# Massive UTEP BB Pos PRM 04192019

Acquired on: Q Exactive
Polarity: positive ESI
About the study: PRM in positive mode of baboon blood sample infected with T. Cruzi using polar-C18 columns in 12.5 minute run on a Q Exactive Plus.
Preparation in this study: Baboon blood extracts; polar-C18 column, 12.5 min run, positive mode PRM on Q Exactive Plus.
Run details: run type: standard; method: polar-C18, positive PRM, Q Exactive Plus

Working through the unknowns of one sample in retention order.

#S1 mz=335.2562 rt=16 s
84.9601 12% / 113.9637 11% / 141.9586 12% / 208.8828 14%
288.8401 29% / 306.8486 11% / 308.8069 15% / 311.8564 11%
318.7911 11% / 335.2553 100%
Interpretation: No confident match or formula.

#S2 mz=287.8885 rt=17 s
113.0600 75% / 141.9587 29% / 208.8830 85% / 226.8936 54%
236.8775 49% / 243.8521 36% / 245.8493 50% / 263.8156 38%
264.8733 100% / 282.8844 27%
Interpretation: Reads as inorganic or metal-containing ion.

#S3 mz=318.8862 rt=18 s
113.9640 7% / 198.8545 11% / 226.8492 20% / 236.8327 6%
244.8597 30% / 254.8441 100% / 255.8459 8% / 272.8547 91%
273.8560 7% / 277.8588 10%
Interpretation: Reads as inorganic or metal-containing ion.

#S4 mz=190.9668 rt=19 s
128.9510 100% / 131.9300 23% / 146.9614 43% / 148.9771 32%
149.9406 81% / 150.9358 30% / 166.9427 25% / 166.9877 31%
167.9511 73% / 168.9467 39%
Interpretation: Reads as inorganic or metal-containing ion.

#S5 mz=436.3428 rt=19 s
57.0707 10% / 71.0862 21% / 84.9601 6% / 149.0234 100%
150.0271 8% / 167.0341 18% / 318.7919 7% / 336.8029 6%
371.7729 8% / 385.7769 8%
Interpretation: Likely formula C26H42O4 ([M+NH4]+, ion C26H46NO4+). Class: Benzene and substituted derivatives.
Candidates for C26H42O4 [M+NH4]+, with the chance of each: Dinonyl phthalate, CCCCCCCCCOC(=O)c1ccccc1C(=O)OCCCCCCCCC 0.11; Octyl decyl phthalate, CCCCCCCCCCOC(=O)c1ccccc1C(=O)OCCCCCCCC 0.05; 1-O-heptyl 2-O-undecyl benzene-1,2-dicarboxylate, CCCCCCCCCCCOC(=O)c1ccccc1C(=O)OCCCCCCC 0.04; bis(2-ethylheptyl) benzene-1,2-dicarboxylate, CCCCCC(CC)COC(=O)c1ccccc1C(=O)OCC(CC)CCCCC 0.03; other 0.77
Assigned peaks: 167.0341 C8H7O4+; 149.0234 C8H5O3+; 71.0862 C5H11+; 57.0707 C4H9+

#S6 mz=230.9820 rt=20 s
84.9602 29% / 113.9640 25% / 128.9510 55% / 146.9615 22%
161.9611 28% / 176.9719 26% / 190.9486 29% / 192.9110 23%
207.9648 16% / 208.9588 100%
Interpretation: Reads as inorganic or metal-containing ion.

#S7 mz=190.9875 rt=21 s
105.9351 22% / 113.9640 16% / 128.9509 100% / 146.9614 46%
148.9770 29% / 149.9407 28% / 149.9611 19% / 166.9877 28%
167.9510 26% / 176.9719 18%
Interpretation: Reads as inorganic or metal-containing ion.

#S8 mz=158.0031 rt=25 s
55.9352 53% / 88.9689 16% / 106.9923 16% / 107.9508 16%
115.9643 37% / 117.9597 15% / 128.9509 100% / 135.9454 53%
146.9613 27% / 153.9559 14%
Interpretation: Reads as inorganic or metal-containing ion.

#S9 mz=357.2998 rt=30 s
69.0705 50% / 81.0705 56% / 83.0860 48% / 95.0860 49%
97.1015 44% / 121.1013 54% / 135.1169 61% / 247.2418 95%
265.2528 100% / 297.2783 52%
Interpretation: Tentatively methyl 12-acetyloxyoctadecanoate, CCCCCCC(CCCCCCCCCCC(=O)OC)OC(C)=O or a related isomer (C21H40O4, [M+H]+). Class: Fatty Acyls.
Assigned peaks: 297.2783 C19H37O2+; 265.2528 C18H33O+; 247.2418 C18H31+; 135.1169 C10H15+; 121.1013 C9H13+; 97.1015 C7H13+; 95.0860 C7H11+; 83.0860 C6H11+; 81.0705 C6H9+; 69.0705 C5H9+

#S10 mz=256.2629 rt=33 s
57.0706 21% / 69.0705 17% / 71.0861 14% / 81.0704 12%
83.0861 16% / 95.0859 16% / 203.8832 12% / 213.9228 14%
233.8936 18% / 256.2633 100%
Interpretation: Likely formula C16H33NO ([M+H]+, ion C16H34NO+).
Candidates for C16H33NO [M+H]+, with the chance of each: Palmitamide, CCCCCCCCCCCCCCCC(N)=O 0.22; other 0.78
Assigned peaks: 256.2633 C16H34NO+ (precursor); 95.0859 C7H11+; 83.0861 C6H11+; 81.0704 C6H9+; 71.0861 C5H11+; 69.0705 C5H9+; 57.0706 C4H9+

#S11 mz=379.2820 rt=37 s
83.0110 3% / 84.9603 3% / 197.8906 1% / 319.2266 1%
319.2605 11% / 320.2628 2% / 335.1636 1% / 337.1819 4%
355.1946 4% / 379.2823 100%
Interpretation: Best ion formula, uncertain: C21H40NaO4+.

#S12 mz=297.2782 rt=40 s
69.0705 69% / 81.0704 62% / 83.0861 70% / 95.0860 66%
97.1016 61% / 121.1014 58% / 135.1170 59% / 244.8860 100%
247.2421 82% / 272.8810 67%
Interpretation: Composition C19H37O2+; not identified further.
Assigned peaks: 247.2421 C18H31+; 135.1170 C10H15+; 121.1014 C9H13+; 97.1016 C7H13+; 95.0860 C7H11+; 83.0861 C6H11+; 81.0704 C6H9+; 69.0705 C5H9+

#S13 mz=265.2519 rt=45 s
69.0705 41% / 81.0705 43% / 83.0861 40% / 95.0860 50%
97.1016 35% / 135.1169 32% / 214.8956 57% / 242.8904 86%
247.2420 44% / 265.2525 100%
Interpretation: Composition C18H33O+; not identified further.
Assigned peaks: 265.2525 C18H33O+ (precursor); 247.2420 C18H31+; 135.1169 C10H15+; 97.1016 C7H13+; 95.0860 C7H11+; 83.0861 C6H11+; 81.0705 C6H9+; 69.0705 C5H9+

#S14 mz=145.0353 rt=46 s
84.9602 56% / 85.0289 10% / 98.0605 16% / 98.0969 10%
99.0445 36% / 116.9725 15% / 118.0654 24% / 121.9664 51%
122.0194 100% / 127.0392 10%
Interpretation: Unknown.

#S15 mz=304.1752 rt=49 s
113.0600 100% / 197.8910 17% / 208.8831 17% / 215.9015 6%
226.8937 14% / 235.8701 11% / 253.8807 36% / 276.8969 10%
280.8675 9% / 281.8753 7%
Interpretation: Tentatively C=C(C)C(=O)OCCOCCOCCOC(=O)C(=C)C (C14H22O6, [M+NH4]+). Class: Carboxylic acids and derivatives.
Candidates for C14H22O6 [M+NH4]+, with the chance of each: C=C(C)C(=O)OCCOCCOCCOC(=O)C(=C)C 0.64; other 0.36
Assigned peaks: 113.0600 C6H9O2+
